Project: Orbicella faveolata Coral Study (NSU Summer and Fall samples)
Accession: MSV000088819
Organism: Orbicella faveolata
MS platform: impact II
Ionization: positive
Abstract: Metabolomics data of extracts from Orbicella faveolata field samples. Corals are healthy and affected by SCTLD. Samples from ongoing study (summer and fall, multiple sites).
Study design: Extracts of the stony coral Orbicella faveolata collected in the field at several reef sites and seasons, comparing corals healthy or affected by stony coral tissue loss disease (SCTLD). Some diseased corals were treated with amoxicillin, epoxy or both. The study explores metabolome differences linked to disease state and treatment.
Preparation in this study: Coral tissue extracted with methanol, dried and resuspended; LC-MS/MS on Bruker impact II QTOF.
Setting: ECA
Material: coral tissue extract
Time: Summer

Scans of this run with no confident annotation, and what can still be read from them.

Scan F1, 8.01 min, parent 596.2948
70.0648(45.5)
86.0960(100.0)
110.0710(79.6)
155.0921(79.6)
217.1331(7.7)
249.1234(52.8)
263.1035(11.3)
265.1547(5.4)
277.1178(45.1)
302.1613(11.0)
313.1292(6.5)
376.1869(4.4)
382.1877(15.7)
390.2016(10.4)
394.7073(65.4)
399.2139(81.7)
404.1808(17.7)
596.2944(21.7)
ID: Low-mass fragments fit 155.0921 C6H11N4O+, 110.0710 C5H8N3+, 86.0960 C5H12N+, 70.0648 C4H8N+. Often a marker: 110.0710 (histidine immonium), 86.0960 (leucine or isoleucine immonium), 70.0648 (proline immonium); isomers are possible. No formula scored well. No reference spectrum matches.

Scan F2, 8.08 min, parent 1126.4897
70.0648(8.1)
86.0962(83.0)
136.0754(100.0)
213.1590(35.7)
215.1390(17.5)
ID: Low-mass fragments fit 136.0754 C8H10NO+, 86.0962 C5H12N+, 70.0648 C4H8N+. Often a marker: 136.0754 (tyrosine immonium), 86.0962 (leucine or isoleucine immonium); isomers are possible. No formula scored well. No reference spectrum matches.

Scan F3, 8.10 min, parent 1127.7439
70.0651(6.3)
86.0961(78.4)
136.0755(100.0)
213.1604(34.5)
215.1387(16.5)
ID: Low-mass fragments fit 136.0755 C8H10NO+, 86.0961 C5H12N+, 70.0651 C4H8N+. Often a marker: 136.0755 (tyrosine immonium), 86.0961 (leucine or isoleucine immonium); isomers are possible. No formula scored well. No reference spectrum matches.

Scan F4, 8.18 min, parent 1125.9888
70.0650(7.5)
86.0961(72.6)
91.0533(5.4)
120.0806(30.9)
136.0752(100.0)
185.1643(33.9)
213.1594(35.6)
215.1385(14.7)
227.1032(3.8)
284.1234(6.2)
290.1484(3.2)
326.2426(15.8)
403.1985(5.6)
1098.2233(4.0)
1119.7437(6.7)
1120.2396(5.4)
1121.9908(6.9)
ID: Low-mass fragments fit 136.0752 C8H10NO+, 120.0806 C8H10N+, 86.0961 C5H12N+, 70.0650 C4H8N+. Often a marker: 136.0752 (tyrosine immonium), 120.0806 (phenylalanine immonium), 86.0961 (leucine or isoleucine immonium); isomers are possible. No formula scored well. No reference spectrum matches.

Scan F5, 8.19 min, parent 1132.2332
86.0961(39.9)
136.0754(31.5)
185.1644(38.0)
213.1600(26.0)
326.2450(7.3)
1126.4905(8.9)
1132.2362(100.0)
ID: Low-mass fragments fit 136.0754 C8H10NO+, 86.0961 C5H12N+. Often a marker: 136.0754 (tyrosine immonium), 86.0961 (leucine or isoleucine immonium); isomers are possible. No formula scored well. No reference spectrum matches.

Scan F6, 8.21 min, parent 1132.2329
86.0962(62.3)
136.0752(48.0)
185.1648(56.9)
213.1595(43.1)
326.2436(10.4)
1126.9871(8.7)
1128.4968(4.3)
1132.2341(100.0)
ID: Low-mass fragments fit 136.0752 C8H10NO+, 86.0962 C5H12N+. Often a marker: 136.0752 (tyrosine immonium), 86.0962 (leucine or isoleucine immonium); isomers are possible. No formula scored well. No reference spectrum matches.

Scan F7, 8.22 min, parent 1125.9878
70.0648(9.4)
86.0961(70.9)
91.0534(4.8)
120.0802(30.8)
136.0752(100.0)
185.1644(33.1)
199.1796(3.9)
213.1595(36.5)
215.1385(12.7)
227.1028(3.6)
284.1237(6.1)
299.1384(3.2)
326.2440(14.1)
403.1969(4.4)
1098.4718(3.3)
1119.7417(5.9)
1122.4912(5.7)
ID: Low-mass fragments fit 136.0752 C8H10NO+, 120.0802 C8H10N+, 86.0961 C5H12N+, 70.0648 C4H8N+. Often a marker: 136.0752 (tyrosine immonium), 120.0802 (phenylalanine immonium), 86.0961 (leucine or isoleucine immonium); isomers are possible. No formula scored well. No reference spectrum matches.

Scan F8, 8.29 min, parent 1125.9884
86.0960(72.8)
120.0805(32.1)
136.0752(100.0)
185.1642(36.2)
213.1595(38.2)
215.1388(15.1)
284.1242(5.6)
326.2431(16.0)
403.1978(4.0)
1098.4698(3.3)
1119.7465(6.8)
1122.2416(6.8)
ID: Low-mass fragments fit 136.0752 C8H10NO+, 120.0805 C8H10N+, 86.0960 C5H12N+. Often a marker: 136.0752 (tyrosine immonium), 120.0805 (phenylalanine immonium), 86.0960 (leucine or isoleucine immonium); isomers are possible. No formula scored well. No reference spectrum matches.

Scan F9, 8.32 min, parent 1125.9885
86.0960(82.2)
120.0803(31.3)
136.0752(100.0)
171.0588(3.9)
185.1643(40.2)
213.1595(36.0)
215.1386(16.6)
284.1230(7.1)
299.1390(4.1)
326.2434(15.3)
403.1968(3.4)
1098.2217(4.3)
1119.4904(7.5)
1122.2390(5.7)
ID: Low-mass fragments fit 136.0752 C8H10NO+, 120.0803 C8H10N+, 86.0960 C5H12N+. Often a marker: 136.0752 (tyrosine immonium), 120.0803 (phenylalanine immonium), 86.0960 (leucine or isoleucine immonium); isomers are possible. No formula scored well. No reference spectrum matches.

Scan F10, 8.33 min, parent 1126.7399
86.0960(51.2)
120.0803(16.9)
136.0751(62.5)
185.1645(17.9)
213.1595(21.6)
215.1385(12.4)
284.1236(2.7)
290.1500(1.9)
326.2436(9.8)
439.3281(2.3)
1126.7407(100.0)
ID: Low-mass fragments fit 136.0751 C8H10NO+, 120.0803 C8H10N+, 86.0960 C5H12N+. Often a marker: 136.0751 (tyrosine immonium), 120.0803 (phenylalanine immonium), 86.0960 (leucine or isoleucine immonium); isomers are possible. No formula scored well. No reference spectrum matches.

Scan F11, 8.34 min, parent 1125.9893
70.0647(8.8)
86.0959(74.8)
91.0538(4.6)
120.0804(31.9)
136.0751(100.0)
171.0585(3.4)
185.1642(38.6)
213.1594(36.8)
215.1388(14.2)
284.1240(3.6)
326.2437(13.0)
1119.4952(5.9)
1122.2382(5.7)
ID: Low-mass fragments fit 136.0751 C8H10NO+, 120.0804 C8H10N+, 86.0959 C5H12N+, 70.0647 C4H8N+. Often a marker: 136.0751 (tyrosine immonium), 120.0804 (phenylalanine immonium), 86.0959 (leucine or isoleucine immonium); isomers are possible. No formula scored well. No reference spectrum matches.

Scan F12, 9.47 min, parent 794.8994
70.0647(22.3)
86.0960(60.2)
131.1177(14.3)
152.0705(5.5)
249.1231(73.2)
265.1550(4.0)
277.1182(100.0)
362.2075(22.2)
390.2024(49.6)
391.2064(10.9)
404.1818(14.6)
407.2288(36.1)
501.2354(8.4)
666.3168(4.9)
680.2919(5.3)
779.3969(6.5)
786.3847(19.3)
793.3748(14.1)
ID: Low-mass fragments fit 152.0705 C8H10NO2+, 131.1177 C6H15N2O+, 86.0960 C5H12N+, 70.0647 C4H8N+. Often a marker: 86.0960 (leucine or isoleucine immonium), 70.0647 (proline immonium); isomers are possible. No formula scored well. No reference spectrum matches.

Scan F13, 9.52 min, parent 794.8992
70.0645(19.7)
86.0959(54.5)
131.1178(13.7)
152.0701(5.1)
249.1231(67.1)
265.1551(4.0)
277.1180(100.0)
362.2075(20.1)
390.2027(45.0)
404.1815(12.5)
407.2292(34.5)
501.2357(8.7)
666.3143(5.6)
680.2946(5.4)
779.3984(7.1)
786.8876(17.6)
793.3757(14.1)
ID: Low-mass fragments fit 152.0701 C8H10NO2+, 131.1178 C6H15N2O+, 86.0959 C5H12N+, 70.0645 C4H8N+. Often a marker: 86.0959 (leucine or isoleucine immonium), 70.0645 (proline immonium); isomers are possible. No formula scored well. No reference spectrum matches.

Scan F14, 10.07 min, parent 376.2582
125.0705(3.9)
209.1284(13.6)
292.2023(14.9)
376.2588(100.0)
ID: Tentatively CC(C)(C)C(=O)Nc1cc(NC(=O)C(C)(C)C)cc(NC(=O)C(C)(C)C)c1 (C21H33N3O3, [M+H]+).
Peaks:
376.2588 precursor
209.1284 C11H17N2O2+
125.0705 C6H9N2O+
Candidates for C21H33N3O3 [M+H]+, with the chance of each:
CC(C)(C)C(=O)Nc1cc(NC(=O)C(C)(C)C)cc(NC(=O)C(C)(C)C)c1 53%
N-[3,5-bis(3-methylbutanoylamino)phenyl]-3-methylbutanamide, CC(C)CC(=O)Nc1cc(NC(=O)CC(C)C)cc(NC(=O)CC(C)C)c1 12%
something else 35%

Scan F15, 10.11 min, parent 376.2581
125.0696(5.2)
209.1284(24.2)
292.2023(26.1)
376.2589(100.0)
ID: Tentatively CC(C)(C)C(=O)Nc1cc(NC(=O)C(C)(C)C)cc(NC(=O)C(C)(C)C)c1 (C21H33N3O3, [M+H]+).
Peaks:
376.2589 precursor
209.1284 C11H17N2O2+
Candidates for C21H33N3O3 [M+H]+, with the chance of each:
CC(C)(C)C(=O)Nc1cc(NC(=O)C(C)(C)C)cc(NC(=O)C(C)(C)C)c1 53%
N-[3,5-bis(3-methylbutanoylamino)phenyl]-3-methylbutanamide, CC(C)CC(=O)Nc1cc(NC(=O)CC(C)C)cc(NC(=O)CC(C)C)c1 12%
something else 35%

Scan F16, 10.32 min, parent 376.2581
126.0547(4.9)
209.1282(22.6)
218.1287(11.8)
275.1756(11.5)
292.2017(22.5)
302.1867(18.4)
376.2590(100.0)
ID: Tentatively CC(C)(C)C(=O)Nc1cc(NC(=O)C(C)(C)C)cc(NC(=O)C(C)(C)C)c1 (C21H33N3O3, [M+H]+).
Peaks:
376.2590 precursor
292.2017 C16H26N3O2+ loss of C5H8O
275.1756 C16H23N2O2+
218.1287 C12H16N3O+
209.1282 C11H17N2O2+
126.0547 C6H8NO2+
Candidates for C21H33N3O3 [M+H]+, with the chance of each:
CC(C)(C)C(=O)Nc1cc(NC(=O)C(C)(C)C)cc(NC(=O)C(C)(C)C)c1 68%
something else 32%
